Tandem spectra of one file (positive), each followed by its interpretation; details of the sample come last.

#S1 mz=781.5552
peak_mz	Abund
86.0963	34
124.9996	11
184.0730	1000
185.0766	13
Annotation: Lipid PC 36:5 (C44H78NO8P, [M+H]+); chains and positions are not fixed. The selected precursor is its M+1 isotope peak. tR 924 s. Collision energy 27.5.

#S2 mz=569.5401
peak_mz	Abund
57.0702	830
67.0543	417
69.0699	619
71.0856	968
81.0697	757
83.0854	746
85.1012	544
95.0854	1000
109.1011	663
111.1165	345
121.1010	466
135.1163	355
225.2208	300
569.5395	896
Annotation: Small ions: 135.1163 C10H15+, 121.1010 C9H13+, 111.1165 C8H15+, 109.1011 C8H13+, 95.0854 C7H11+, 85.1012 C6H13+, 83.0854 C6H11+, 81.0697 C6H9+, 71.0856 C5H11+, 69.0699 C5H9+, 67.0543 C5H7+, 57.0702 C4H9+. No formula scored well. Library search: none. tR 926 s. Collision energy 27.5.

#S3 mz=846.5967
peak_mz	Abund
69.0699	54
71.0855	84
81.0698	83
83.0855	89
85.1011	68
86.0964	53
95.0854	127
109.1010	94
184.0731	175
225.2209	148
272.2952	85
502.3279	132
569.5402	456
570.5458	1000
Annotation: Small ions: 109.1010 C8H13+, 95.0854 C7H11+, 86.0964 C5H12N+, 85.1011 C6H13+, 83.0855 C6H11+, 81.0698 C6H9+, 71.0855 C5H11+, 69.0699 C5H9+. No formula scored well. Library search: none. tR 927 s. Collision energy 27.5.

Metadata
Mass spectrometer: Thermo Q Exactive Orbitrap
Run details: method: positive mode; run type: pooled QC; genotype: CHCHD10 S55L Het; sample source: Heart; material: Heart; treatment: Control Diet
Study: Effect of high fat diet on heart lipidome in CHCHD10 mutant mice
